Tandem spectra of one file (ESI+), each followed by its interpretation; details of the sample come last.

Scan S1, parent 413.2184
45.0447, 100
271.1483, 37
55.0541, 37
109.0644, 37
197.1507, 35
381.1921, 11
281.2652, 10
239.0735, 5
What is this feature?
Losses from the precursor: CH4O to 381.1921. Fragments with one fitting formula: 109.0644 C7H9O+, 55.0541 C4H7+. Retention time: 110.5 min.

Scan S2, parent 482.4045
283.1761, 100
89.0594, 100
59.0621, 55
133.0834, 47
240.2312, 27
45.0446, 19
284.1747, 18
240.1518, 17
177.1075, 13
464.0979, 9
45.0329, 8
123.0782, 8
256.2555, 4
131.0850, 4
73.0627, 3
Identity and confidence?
Ion formula probably C25H56NO7+. This spectrum alone may not be enough to confirm it. Retention time: 110.5 min.

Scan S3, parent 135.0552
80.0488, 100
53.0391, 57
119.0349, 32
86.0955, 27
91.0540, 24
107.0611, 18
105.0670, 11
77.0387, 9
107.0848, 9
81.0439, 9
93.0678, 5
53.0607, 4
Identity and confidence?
Ion C7H7N2O+, likely [M+H]+ of C7H6N2O; structure open. Retention time: 110.7 min.
Assigned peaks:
- 53.0391: C4H5+ (loss of C3H2N2O)
- 77.0387: C6H5+ (loss of CH2N2O)
- 80.0488: C5H6N+ (loss of C2HNO)
- 81.0439: C4H5N2+ (loss of C3H2O)
- 107.0611: C6H7N2+ (loss of CO)

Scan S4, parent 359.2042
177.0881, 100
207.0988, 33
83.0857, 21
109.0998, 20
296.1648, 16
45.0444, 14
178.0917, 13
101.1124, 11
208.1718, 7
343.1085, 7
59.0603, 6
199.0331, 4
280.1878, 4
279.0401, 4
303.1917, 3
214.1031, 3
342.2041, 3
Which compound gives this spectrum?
Fragments with one fitting formula: 83.0857 C6H11+, 59.0603 C2H7N2+. Retention time: 110.8 min.

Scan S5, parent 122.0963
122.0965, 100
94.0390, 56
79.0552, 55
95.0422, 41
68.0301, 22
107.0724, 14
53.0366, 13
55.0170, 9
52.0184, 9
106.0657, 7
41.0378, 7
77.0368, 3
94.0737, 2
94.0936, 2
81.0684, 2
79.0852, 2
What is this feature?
Ion C8H12N+, likely [M+H]+ of C8H11N; structure open. Retention time: 111.0 min.

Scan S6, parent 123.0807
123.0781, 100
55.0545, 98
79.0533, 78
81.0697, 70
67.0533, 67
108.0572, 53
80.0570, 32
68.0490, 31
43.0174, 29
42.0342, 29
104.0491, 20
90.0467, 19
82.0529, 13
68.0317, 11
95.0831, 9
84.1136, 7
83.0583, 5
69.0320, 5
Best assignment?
Losses from the precursor: C2H2O to 81.0697. Fragments with one fitting formula: 81.0697 C6H9+, 68.0490 C4H6N+, 55.0545 C4H7+, 43.0174 C2H3O+. Retention time: 111.1 min.

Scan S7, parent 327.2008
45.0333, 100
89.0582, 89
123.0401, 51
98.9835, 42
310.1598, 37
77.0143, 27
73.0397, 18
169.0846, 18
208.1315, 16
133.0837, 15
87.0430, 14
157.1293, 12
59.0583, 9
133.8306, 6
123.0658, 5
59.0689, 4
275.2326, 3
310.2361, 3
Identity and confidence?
[M+H]+ of C14H30O8, probably heptaethylene glycol, OCCOCCOCCOCCOCCOCCOCCO. Retention time: 111.4 min.

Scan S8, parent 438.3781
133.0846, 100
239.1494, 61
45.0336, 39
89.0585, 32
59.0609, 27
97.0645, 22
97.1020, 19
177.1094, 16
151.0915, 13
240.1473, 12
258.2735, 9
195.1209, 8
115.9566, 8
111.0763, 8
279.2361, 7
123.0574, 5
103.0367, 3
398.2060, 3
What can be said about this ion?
Fragments with one fitting formula: 97.0645 C6H9O+, 59.0609 C2H7N2+, 45.0336 C2H5O+. Retention time: 111.4 min.

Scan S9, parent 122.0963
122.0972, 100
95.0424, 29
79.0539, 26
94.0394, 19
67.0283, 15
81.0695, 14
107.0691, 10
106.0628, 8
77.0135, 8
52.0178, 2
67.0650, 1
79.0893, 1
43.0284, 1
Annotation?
Ion formula C8H12N+; adduct and structure open. Retention time: 111.5 min.

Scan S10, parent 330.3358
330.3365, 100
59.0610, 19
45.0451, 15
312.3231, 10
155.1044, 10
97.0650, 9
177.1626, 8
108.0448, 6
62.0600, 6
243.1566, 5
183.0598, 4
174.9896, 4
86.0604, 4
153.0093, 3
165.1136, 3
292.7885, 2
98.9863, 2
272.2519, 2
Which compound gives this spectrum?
Ion formula probably C20H44NO2+. A better scan would help confirm this. Retention time: 111.8 min.

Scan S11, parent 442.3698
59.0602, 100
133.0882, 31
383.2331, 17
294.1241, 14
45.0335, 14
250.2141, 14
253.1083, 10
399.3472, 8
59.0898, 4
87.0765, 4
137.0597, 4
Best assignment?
Fragments with one fitting formula: 59.0602 C2H7N2+, 45.0335 C2H5O+. Retention time: 112.0 min.

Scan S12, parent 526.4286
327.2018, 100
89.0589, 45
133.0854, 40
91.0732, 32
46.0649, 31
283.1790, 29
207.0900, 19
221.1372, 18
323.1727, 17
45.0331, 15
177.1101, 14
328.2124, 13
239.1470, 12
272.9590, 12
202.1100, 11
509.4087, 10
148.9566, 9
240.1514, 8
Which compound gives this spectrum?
Fragments with one fitting formula: 133.0854 C6H13O3+, 89.0589 C4H9O2+, 46.0649 C2H8N+, 45.0331 C2H5O+. Possible markers: 133.0854 (polyethylene glycol unit), 89.0589 (polyethylene glycol unit). Retention time: 112.5 min.

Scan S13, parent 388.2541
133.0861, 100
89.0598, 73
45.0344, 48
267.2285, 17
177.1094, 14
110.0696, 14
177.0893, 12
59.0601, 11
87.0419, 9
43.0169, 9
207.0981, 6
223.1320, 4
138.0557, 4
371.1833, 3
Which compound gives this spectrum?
Fragments with one fitting formula: 133.0861 C6H13O3+, 89.0598 C4H9O2+, 59.0601 C2H7N2+. Possible markers: 133.0861 (polyethylene glycol unit), 89.0598 (polyethylene glycol unit). Retention time: 112.6 min.

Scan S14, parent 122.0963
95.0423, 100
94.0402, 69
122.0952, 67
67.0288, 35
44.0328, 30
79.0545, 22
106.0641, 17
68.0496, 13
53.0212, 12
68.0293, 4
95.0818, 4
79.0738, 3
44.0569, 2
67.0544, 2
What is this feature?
Ion C8H12N+, likely [M+H]+ of C8H11N; structure open. Retention time: 113.2 min.

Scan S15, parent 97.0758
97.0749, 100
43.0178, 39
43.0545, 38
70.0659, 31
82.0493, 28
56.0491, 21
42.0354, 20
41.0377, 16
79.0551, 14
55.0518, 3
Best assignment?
Ion formula C5H9N2+; adduct and structure open. A better scan would help confirm this. Retention time: 113.3 min.
Assigned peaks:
- 41.0377: C3H5+ (loss of C2H4N2)
- 43.0545: C3H7+ (loss of C2H2N2)
- 56.0491: C3H6N+ (loss of C2H3N)
- 70.0659: C4H8N+ (loss of HCN)
- 97.0749: C5H9N2+ precursor

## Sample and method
Sample origin: Homo sapiens
Mass spectrometer: 6545 Q-TOF LC/MS
This injection: dose: 10 uL injection
Title: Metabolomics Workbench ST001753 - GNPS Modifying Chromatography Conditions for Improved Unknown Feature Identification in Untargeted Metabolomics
